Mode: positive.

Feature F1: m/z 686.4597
M 4-15%: [167.0350 [C8H7O4+],205.0842,408.3118 [C24H42NO4+],669.3377]
S 15-50%: [149.0223 [C8H5O3+],279.1581 [C16H23O4+]]
VS 50-100%: [391.2821 [C24H39O4+]]
Interpretation: Ion formula probably C40H64NO8+. Another ion of the same compound would help confirm this. Estimated probability 0.65. RT 177 s.

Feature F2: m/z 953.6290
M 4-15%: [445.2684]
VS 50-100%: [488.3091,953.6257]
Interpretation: A weak lead: LPE O-18:1, C23H48NO6P, [2M+Na]+. Another ion of the same compound would help confirm this. Estimated probability 0.59. RT 179 s.

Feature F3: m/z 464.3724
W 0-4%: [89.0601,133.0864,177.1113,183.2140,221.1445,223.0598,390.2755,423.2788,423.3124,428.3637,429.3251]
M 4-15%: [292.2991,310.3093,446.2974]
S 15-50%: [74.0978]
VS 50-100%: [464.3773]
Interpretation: Small ions: 133.0864 C6H13O3+, 89.0601 C4H9O2+. RT 182 s.

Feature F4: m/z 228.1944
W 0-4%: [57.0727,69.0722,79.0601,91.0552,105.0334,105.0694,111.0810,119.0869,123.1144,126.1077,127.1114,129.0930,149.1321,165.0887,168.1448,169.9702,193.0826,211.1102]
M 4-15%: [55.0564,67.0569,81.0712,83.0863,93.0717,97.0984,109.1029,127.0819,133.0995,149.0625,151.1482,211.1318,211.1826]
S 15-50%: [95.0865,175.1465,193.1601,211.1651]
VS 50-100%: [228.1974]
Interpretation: Composition C13H26NO2+; not identified further. This scan alone may not settle the call. RT 185 s.

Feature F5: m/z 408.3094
M 4-15%: [113.1320 [C8H17+],221.1747 [C11H25O4+],250.1779,266.1728,279.1577 [C16H23O4+]]
S 15-50%: [167.0329 [C8H7O4+],408.3090 [C24H42NO4+ (precursor)]]
VS 50-100%: [149.0231 [C8H5O3+],391.2822 [C24H39O4+ (NH3 lost)]]
Interpretation: C24H42NO4+; most likely C24H38O4 as [M+NH4]+. No structure assigned. Estimated probability 0.87. RT 185 s.
Ranked candidates for C24H38O4 [M+NH4]+: Bis(2-ethylhexyl) terephthalate, CCCCC(CC)COC(=O)c1ccc(C(=O)OCC(CC)CCCC)cc1, p=0.30; bis(2-ethylhexyl) benzene-1,3-dicarboxylate, CCCCC(CC)COC(=O)c1cccc(C(=O)OCC(CC)CCCC)c1, p=0.09; dioctyl benzene-1,4-dicarboxylate, CCCCCCCCOC(=O)c1ccc(C(=O)OCCCCCCCC)cc1, p=0.06; bis(6-methylheptyl) benzene-1,3-dicarboxylate, CC(C)CCCCCOC(=O)c1cccc(C(=O)OCCCCCC(C)C)c1, p=0.04; dioctyl benzene-1,3-dicarboxylate, CCCCCCCCOC(=O)c1cccc(C(=O)OCCCCCCCC)c1, p=0.04; not listed, p=0.47

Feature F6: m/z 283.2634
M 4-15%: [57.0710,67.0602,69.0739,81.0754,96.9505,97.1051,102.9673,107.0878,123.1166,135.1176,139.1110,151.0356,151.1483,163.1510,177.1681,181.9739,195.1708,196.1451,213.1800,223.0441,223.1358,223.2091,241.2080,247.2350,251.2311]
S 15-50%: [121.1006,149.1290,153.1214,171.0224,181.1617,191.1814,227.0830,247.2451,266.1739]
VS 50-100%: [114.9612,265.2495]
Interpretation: Small ions: 151.1483 C11H19+, 123.1166 C9H15+, 57.0710 C4H9+. RT 187 s.

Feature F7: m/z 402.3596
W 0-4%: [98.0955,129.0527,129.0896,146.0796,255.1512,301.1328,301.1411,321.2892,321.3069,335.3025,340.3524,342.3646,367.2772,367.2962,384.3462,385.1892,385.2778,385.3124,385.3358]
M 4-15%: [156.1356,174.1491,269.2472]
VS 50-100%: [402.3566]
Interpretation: Ion formula probably C23H48NO4+. This scan alone may not settle the call. RT 188 s.

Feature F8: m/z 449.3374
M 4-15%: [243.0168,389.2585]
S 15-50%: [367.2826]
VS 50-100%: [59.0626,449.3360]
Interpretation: Composition C26H45N2O4+; not identified further. Another ion of the same compound would help confirm this. RT 189 s.

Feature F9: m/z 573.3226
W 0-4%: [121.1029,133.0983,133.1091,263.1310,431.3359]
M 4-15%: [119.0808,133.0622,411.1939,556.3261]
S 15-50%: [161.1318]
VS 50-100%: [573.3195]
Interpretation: Small ions: 161.1318 C12H17+, 119.0808 C4H11N2O2+. RT 189 s.

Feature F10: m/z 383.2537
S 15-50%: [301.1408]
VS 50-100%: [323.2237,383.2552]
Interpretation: Ion formula probably C20H40KO4+. Another ion of the same compound would help confirm this. RT 190 s.

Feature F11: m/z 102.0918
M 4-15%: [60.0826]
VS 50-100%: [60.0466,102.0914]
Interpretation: Ion formula probably C5H12NO+. RT 192 s.

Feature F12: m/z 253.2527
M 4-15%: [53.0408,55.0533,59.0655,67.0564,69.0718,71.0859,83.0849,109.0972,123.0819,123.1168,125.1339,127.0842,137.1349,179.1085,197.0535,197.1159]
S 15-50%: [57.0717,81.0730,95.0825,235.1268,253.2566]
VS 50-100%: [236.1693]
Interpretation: Ion formula probably C17H33O+. This scan alone may not settle the call. RT 192 s.

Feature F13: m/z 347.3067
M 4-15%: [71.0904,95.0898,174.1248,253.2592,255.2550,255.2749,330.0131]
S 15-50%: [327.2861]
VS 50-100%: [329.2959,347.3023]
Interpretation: Ranked ion formulas (unconfirmed): C22H39N2O+ (33% of fragment height). Top candidate: [M+H]+ of C22H38N2O. Precursor loses H2O to 329.2959. RT 195 s.

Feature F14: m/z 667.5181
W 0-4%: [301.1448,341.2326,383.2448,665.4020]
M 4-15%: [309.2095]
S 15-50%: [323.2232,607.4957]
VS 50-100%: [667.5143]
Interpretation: Ranked ion formulas (unconfirmed): C36H77O6P2+ (90% of fragment height). Precursor loses C2H4O2 to 607.4957. RT 196 s.

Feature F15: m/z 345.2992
M 4-15%: [95.0858 [C7H11+],271.2659,285.1713,328.0831]
S 15-50%: [253.2522 [C17H33O+ (C3H8O3 lost)],345.2986 [C20H41O4+ (precursor)]]
VS 50-100%: [327.2881 [C20H39O3+ (H2O lost)]]
Interpretation: A weak lead: MG 17:0, C20H40O4, [M+H]+. This scan alone may not settle the call. Estimated probability 0.59. RT 197 s.

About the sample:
Sample origin: Mus musculus
Strain: C57BL/6
Treatment: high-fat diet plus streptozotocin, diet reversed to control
Material: sciatic nerve
Time: 24 weeks of age
Data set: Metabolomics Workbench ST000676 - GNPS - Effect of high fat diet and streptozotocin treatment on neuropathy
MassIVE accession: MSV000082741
